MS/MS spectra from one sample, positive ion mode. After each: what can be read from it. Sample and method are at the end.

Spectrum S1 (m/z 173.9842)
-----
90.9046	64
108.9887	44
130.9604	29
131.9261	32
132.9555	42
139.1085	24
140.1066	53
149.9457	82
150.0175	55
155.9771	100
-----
Likely inorganic or metal-containing ion. Retention 197 s.

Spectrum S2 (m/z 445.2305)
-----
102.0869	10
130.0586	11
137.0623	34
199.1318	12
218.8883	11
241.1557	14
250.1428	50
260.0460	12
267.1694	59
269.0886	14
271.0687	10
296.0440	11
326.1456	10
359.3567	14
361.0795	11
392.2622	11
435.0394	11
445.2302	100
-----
Composition C24H33N2O6+; not identified further. A better scan would help confirm this. Retention 203 s.

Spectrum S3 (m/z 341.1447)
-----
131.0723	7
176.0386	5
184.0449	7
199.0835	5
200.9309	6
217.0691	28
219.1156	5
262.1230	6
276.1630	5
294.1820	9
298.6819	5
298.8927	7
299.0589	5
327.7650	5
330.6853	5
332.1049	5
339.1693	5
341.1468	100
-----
Tentative composition C17H22N2NaO4+. A better scan would help confirm this. Retention 213 s.

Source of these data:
Acquired on: maXis
Study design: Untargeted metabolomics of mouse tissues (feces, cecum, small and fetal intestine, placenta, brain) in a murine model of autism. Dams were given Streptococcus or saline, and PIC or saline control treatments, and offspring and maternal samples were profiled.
Run type: pooled QC
Data set: CalTech murine model autism study
